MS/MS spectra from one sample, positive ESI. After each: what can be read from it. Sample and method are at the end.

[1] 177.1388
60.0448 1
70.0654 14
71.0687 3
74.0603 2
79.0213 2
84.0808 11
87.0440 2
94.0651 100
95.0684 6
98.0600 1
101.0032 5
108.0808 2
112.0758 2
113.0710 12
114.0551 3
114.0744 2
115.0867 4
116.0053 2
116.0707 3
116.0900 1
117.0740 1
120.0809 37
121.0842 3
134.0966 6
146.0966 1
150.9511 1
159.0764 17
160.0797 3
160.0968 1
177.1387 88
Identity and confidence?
Best ion formula, uncertain: C11H17N2+. Another ion of the same compound would help confirm this. Estimated probability 0.79. Retention time: 0.3 min.
Peak assignments: 70.0654 = C4H8N+; 84.0808 = C5H10N+ (C6H7N lost); 94.0651 = C6H8N+ (C5H9N lost); 120.0809 = C8H10N+ (C3H7N lost); 134.0966 = C9H12N+ (C2H5N lost); 177.1387 = C11H17N2+ (precursor)

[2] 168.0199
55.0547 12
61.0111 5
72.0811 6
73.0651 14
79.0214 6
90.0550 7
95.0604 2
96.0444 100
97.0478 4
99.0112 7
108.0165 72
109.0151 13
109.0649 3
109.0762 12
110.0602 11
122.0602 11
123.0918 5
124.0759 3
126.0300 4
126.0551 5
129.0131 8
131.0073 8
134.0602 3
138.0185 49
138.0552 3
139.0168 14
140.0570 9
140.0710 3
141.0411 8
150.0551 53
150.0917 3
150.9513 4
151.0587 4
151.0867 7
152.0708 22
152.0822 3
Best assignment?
Fragments with one fitting formula: 90.0550 C3H8NO2+. No confident formula. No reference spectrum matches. Retention time: 0.3 min.

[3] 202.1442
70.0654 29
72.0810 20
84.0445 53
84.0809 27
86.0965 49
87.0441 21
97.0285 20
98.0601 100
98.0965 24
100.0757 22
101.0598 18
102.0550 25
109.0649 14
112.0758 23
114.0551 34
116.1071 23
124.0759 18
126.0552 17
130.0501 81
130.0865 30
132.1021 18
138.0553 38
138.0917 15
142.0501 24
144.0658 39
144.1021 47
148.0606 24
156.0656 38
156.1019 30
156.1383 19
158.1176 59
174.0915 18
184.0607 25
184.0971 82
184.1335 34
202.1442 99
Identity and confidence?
C10H20NO3+; most likely C10H19NO3 as [M+H]+. No structure assigned. Likely class: Carboxylic acids and derivatives. Estimated probability 0.88. Retention time: 0.5 min.
Peak assignments: 70.0654 = C4H8N+; 72.0810 = C4H10N+; 84.0445 = C4H6NO+; 84.0809 = C5H10N+; 86.0965 = C5H12N+; 87.0441 = C4H7O2+; 97.0285 = C5H5O2+; 98.0601 = C5H8NO+; 98.0965 = C6H12N+; 100.0757 = C5H10NO+; 101.0598 = C5H9O2+; 102.0550 = C4H8NO2+; 109.0649 = C7H9O+ (C3H11NO2 lost); 112.0758 = C6H10NO+ (C4H10O2 lost); 114.0551 = C5H8NO2+ (C5H12O lost); 116.1071 = C6H14NO+ (C4H6O2 lost); 124.0759 = C7H10NO+ (C3H10O2 lost); 130.0501 = C5H8NO3+ (C5H12 lost); 130.0865 = C6H12NO2+ (C4H8O lost); 132.1021 = C6H14NO2+ (C4H6O lost); 138.0917 = C8H12NO+ (C2H8O2 lost); 144.0658 = C6H10NO3+ (C4H10 lost); 144.1021 = C7H14NO2+ (C3H6O lost); 156.1019 = C8H14NO2+ (C2H6O lost); 156.1383 = C9H18NO+ (CH2O2 lost); 158.1176 = C8H16NO2+ (C2H4O lost); 184.1335 = C10H18NO2+ (H2O lost); 202.1442 = C10H20NO3+ (precursor)
Chance of each structure for C10H19NO3 [M+H]+: 7% CC(=O)CC(C)NC(C(=O)O)C(C)C; 4% CC(=O)C(C)NC(CC(C)C)C(=O)O (in silico); 3% CCC(C)C(NC(C)C(C)=O)C(=O)O (in silico); 86% not listed

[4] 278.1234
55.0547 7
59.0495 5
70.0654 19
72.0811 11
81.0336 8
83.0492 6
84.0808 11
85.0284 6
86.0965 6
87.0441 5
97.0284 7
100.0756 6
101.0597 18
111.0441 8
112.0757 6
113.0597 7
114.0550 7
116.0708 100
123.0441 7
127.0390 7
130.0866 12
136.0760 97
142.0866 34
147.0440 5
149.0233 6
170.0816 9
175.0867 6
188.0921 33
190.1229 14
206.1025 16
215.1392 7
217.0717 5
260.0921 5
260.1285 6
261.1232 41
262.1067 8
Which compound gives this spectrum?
C11H20NO7+; most likely C11H19NO7 as [M+H]+. No structure assigned. Estimated probability 0.89. Retention time: 0.6 min.
Peak assignments: 55.0547 = C4H7+; 59.0495 = C3H7O+; 70.0654 = C4H8N+; 72.0811 = C4H10N+; 81.0336 = C5H5O+; 83.0492 = C5H7O+; 84.0808 = C5H10N+; 85.0284 = C4H5O2+; 86.0965 = C5H12N+; 87.0441 = C4H7O2+; 97.0284 = C5H5O2+; 100.0756 = C5H10NO+; 101.0597 = C5H9O2+; 111.0441 = C6H7O2+; 112.0757 = C6H10NO+; 113.0597 = C6H9O2+; 114.0550 = C5H8NO2+; 116.0708 = C5H10NO2+; 123.0441 = C7H7O2+; 127.0390 = C6H7O3+; 130.0866 = C6H12NO2+; 136.0760 = C8H10NO+; 142.0866 = C7H12NO2+; 147.0440 = C9H7O2+; 149.0233 = C8H5O3+; 170.0816 = C8H12NO3+; 188.0921 = C8H14NO4+ (C3H6O3 lost); 206.1025 = C8H16NO5+ (C3H4O2 lost); 217.0717 = C9H13O6+ (C2H7NO lost)

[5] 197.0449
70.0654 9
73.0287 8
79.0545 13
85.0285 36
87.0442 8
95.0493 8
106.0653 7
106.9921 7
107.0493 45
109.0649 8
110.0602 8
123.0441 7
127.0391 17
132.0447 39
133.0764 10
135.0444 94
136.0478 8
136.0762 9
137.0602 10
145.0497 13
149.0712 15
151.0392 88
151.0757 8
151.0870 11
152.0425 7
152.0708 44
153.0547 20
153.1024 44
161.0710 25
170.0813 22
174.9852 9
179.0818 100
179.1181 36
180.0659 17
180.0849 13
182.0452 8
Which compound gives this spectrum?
Best ion formula, uncertain: C9H9O5+. Retention time: 0.9 min.

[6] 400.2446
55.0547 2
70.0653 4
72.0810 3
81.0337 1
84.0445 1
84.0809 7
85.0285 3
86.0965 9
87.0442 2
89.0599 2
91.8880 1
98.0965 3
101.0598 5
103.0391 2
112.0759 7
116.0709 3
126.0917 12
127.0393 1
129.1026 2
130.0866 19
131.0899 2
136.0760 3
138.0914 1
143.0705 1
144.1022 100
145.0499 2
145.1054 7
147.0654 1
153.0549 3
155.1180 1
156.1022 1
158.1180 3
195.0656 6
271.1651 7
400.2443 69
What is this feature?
Best ion formula, uncertain: C19H34N3O6+. Estimated probability 0.58. Retention time: 2.3 min.
Peak assignments: 84.0809 = C5H10N+; 86.0965 = C5H12N+; 101.0598 = C5H9O2+; 112.0759 = C6H10NO+; 126.0917 = C7H12NO+; 130.0866 = C6H12NO2+; 144.1022 = C7H14NO2+; 195.0656 = C10H11O4+; 271.1651 = C13H23N2O4+; 400.2443 = C19H34N3O6+ (precursor)

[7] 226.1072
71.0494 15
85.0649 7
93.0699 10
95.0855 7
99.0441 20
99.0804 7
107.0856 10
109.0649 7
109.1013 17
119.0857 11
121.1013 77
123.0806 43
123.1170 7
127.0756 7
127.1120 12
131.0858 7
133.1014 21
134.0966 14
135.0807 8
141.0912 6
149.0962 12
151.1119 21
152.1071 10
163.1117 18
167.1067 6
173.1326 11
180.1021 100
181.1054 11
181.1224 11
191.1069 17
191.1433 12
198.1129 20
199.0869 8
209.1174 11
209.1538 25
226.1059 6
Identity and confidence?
C11H16NO4+; most likely C11H15NO4 as [M+H]+. No structure assigned. Estimated probability 0.87. Retention time: 2.6 min.
Peak assignments: 71.0494 = C4H7O+; 85.0649 = C5H9O+; 93.0699 = C7H9+; 95.0855 = C7H11+; 99.0441 = C5H7O2+; 99.0804 = C6H11O+; 107.0856 = C8H11+; 109.0649 = C7H9O+; 109.1013 = C8H13+; 119.0857 = C9H11+; 121.1013 = C9H13+; 123.0806 = C8H11O+; 123.1170 = C9H15+; 127.0756 = C7H11O2+ (C4H5NO2 lost); 127.1120 = C8H15O+ (C3HNO3 lost); 131.0858 = C10H11+ (CH5NO4 lost); 133.1014 = C10H13+ (CH3NO4 lost); 134.0966 = C9H12N+ (C2H4O4 lost); 135.0807 = C9H11O+ (C2H5NO3 lost); 141.0912 = C8H13O2+ (C3H3NO2 lost); 149.0962 = C10H13O+ (CH3NO3 lost); 151.1119 = C10H15O+ (CHNO3 lost); 152.1071 = C9H14NO+ (C2H2O3 lost); 167.1067 = C10H15O2+ (CHNO2 lost); 180.1021 = C10H14NO2+ (CH2O2 lost); 198.1129 = C10H16NO3+ (CO lost); 226.1059 = C11H16NO4+ (precursor)

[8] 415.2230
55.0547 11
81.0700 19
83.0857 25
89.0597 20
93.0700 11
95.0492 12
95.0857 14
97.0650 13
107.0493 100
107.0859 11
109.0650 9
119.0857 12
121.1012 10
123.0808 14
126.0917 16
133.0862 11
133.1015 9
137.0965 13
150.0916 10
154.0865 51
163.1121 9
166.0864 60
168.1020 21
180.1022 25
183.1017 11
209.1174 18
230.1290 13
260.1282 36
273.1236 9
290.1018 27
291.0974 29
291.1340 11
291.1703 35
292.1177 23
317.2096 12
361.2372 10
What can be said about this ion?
Best ion formula, uncertain: C23H31N2O5+. Estimated probability 0.61. Retention time: 3.4 min.
Peak assignments: 55.0547 = C4H7+; 81.0700 = C6H9+; 83.0857 = C6H11+; 93.0700 = C7H9+; 95.0492 = C6H7O+; 95.0857 = C7H11+; 97.0650 = C6H9O+; 107.0493 = C7H7O+; 107.0859 = C8H11+; 109.0650 = C7H9O+; 119.0857 = C9H11+; 121.1012 = C9H13+; 123.0808 = C8H11O+; 126.0917 = C7H12NO+; 133.1015 = C10H13+; 137.0965 = C9H13O+; 150.0916 = C9H12NO+; 154.0865 = C8H12NO2+; 163.1121 = C11H15O+; 166.0864 = C9H12NO2+; 168.1020 = C9H14NO2+; 180.1022 = C10H14NO2+; 183.1017 = C10H15O3+; 209.1174 = C12H17O3+; 260.1282 = C15H18NO3+; 273.1236 = C15H17N2O3+; 290.1018 = C15H16NO5+; 291.0974 = C14H15N2O5+; 291.1340 = C15H19N2O4+; 291.1703 = C16H23N2O3+; 292.1177 = C15H18NO5+

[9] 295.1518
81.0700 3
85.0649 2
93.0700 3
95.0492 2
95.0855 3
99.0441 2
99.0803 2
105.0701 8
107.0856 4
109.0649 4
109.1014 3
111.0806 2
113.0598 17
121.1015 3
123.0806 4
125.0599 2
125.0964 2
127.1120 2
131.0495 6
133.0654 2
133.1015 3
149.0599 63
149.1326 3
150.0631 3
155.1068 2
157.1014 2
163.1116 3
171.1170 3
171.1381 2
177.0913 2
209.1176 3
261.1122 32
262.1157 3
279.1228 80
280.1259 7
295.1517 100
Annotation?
Ion formula C14H24NaO5+; adduct and structure open. Another ion of the same compound would help confirm this. Retention time: 3.5 min.

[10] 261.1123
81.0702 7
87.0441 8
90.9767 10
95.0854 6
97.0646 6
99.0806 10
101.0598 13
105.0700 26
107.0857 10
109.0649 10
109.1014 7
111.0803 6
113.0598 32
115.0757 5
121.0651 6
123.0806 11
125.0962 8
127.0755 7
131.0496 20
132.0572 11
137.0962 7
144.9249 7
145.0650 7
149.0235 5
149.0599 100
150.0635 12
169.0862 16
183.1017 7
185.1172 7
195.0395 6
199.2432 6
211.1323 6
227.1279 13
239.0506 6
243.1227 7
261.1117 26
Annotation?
C15H17O4+; most likely C15H16O4 as [M+H]+. No structure assigned. Estimated probability 0.84. Retention time: 3.5 min.
Peak assignments: 81.0702 = C6H9+; 87.0441 = C4H7O2+; 95.0854 = C7H11+; 97.0646 = C6H9O+; 99.0806 = C6H11O+; 101.0598 = C5H9O2+; 105.0700 = C8H9+; 107.0857 = C8H11+; 109.0649 = C7H9O+; 109.1014 = C8H13+; 111.0803 = C7H11O+; 113.0598 = C6H9O2+; 115.0757 = C6H11O2+; 121.0651 = C8H9O+; 123.0806 = C8H11O+; 125.0962 = C8H13O+; 127.0755 = C7H11O2+; 131.0496 = C9H7O+; 132.0572 = C9H8O+•; 137.0962 = C9H13O+; 145.0650 = C10H9O+; 149.0235 = C8H5O3+; 149.0599 = C9H9O2+; 169.0862 = C9H13O3+ (C6H4O lost); 261.1117 = C15H17O4+ (precursor)
Chance of each structure for C15H16O4 [M+H]+: 8% (2-ethyl-5-oxooxolan-2-yl) 4-ethenylbenzoate, C=Cc1ccc(C(=O)OC2(CC)CCC(=O)O2)cc1; 7% (3-methyl-6-oxooxan-3-yl) 4-ethenylbenzoate, C=Cc1ccc(C(=O)OC2(C)CCC(=O)OC2)cc1; 5% (4-methyl-2-oxooxan-4-yl) 4-ethenylbenzoate, C=Cc1ccc(C(=O)OC2(C)CCOC(=O)C2)cc1; 3% (4,4-dimethyl-2-oxooxolan-3-yl) 4-ethenylbenzoate, C=Cc1ccc(C(=O)OC2C(=O)OCC2(C)C)cc1; 77% not listed

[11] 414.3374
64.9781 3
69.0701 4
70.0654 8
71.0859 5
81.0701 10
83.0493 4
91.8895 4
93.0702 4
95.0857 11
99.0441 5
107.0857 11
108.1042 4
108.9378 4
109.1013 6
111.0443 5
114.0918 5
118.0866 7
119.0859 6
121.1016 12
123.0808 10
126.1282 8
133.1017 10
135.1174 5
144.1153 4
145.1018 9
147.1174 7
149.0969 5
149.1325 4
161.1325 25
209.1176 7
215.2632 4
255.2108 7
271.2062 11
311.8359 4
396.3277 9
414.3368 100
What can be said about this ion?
Tentatively Solasodine, CC1CCC2(NC1)OC1CC3C4CC=C5CC(O)CCC5(C)C4CCC3(C)C1C2C (C27H43NO2, [M+H]+). Likely class: Steroids and steroid derivatives. Estimated probability 0.63. Retention time: 4.2 min.
Peak assignments: 69.0701 = C5H9+; 70.0654 = C4H8N+; 71.0859 = C5H11+; 81.0701 = C6H9+; 83.0493 = C5H7O+; 93.0702 = C7H9+; 95.0857 = C7H11+; 99.0441 = C5H7O2+; 107.0857 = C8H11+; 109.1013 = C8H13+; 111.0443 = C6H7O2+; 114.0918 = C6H12NO+; 118.0866 = C5H12NO2+; 119.0859 = C9H11+; 121.1016 = C9H13+; 123.0808 = C8H11O+; 126.1282 = C8H16N+; 133.1017 = C10H13+; 135.1174 = C10H15+; 145.1018 = C11H13+; 147.1174 = C11H15+; 149.0969 = C10H13O+; 149.1325 = C11H17+; 161.1325 = C12H17+; 255.2108 = C19H27+; 271.2062 = C19H27O+; 396.3277 = C27H42NO+ (H2O lost); 414.3368 = C27H44NO2+ (precursor)
Chance of each structure for C27H43NO2 [M+H]+: 63% Solasodine, CC1CCC2(NC1)OC1CC3C4CC=C5CC(O)CCC5(C)C4CCC3(C)C1C2C; 13% CC1CCC2(NC1)OC1CC3C4CCC5CCC=C(O)C5(C)C4CCC3(C)C1C2C; 24% not listed

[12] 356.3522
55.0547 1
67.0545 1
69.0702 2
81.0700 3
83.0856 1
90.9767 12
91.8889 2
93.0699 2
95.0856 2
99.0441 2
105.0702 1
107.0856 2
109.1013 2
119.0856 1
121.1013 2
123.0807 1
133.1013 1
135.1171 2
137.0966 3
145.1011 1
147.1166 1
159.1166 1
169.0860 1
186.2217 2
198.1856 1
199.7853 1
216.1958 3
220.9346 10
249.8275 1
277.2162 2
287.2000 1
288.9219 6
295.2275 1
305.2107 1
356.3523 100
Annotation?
C22H46NO2+; most likely C22H46NO2 as [M]+. No structure assigned. Retention time: 4.6 min.

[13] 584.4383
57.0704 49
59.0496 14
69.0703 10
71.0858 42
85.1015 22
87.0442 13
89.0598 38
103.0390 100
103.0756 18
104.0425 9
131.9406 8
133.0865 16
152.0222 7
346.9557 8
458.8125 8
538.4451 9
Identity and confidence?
Tentatively CCCCCCCCCCCCCOCCOCCOCCOCCOCCOCCOCCOCC(=O)O or a related isomer (C29H58O10, [M+NH4]+). Likely class: Carboxylic acids and derivatives. Estimated probability 0.50. Retention time: 6.0 min.
Peak assignments: 57.0704 = C4H9+; 59.0496 = C3H7O+; 69.0703 = C5H9+; 71.0858 = C5H11+; 85.1015 = C6H13+; 87.0442 = C4H7O2+; 89.0598 = C4H9O2+; 103.0390 = C4H7O3+; 103.0756 = C5H11O2+; 133.0865 = C6H13O3+
Chance of each structure for C29H58O10 [M+NH4]+: 41% CCCCCCCCCCCCCOCCOCCOCCOCCOCCOCCOCCOCC(=O)O; 5% CCCCCCCCCCCCOCCOCCOCCOCCOCCOCCOCCOCC(=O)OC; 4% CCCCCCCCCOCCOCCOCCOCCOCCOCCOCCOCC(=O)OC(C)(C)C (in silico); 50% not listed

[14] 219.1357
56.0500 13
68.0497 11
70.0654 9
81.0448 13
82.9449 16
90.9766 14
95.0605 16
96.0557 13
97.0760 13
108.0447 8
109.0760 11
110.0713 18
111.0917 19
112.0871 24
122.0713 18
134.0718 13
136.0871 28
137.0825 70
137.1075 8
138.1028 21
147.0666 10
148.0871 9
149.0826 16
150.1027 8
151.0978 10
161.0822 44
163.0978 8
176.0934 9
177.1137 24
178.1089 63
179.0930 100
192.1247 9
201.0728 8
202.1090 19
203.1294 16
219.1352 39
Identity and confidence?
Ion formula C10H15N6+; adduct and structure open. Estimated probability 0.97. Retention time: 7.7 min.
Peak assignments: 56.0500 = C3H6N+; 68.0497 = C4H6N+; 70.0654 = C4H8N+; 81.0448 = C4H5N2+; 95.0605 = C5H7N2+; 96.0557 = C4H6N3+; 97.0760 = C5H9N2+; 109.0760 = C6H9N2+; 110.0713 = C5H8N3+; 111.0917 = C6H11N2+; 112.0871 = C5H10N3+; 122.0713 = C6H8N3+ (C4H7N3 lost); 134.0718 = C7H8N3+ (C3H7N3 lost); 136.0871 = C7H10N3+ (C3H5N3 lost); 137.0825 = C6H9N4+ (C4H6N2 lost); 137.1075 = C8H13N2+ (C2H2N4 lost); 138.1028 = C7H12N3+ (C3H3N3 lost); 147.0666 = C7H7N4+ (C3H8N2 lost); 148.0871 = C8H10N3+ (C2H5N3 lost); 149.0826 = C7H9N4+ (C3H6N2 lost); 150.1027 = C8H12N3+ (C2H3N3 lost); 151.0978 = C7H11N4+ (C3H4N2 lost); 161.0822 = C8H9N4+ (C2H6N2 lost); 163.0978 = C8H11N4+ (C2H4N2 lost); 176.0934 = C8H10N5+ (C2H5N lost); 178.1089 = C8H12N5+ (C2H3N lost); 192.1247 = C9H14N5+ (HCN lost); 202.1090 = C10H12N5+ (NH3 lost); 219.1352 = C10H15N6+ (precursor)

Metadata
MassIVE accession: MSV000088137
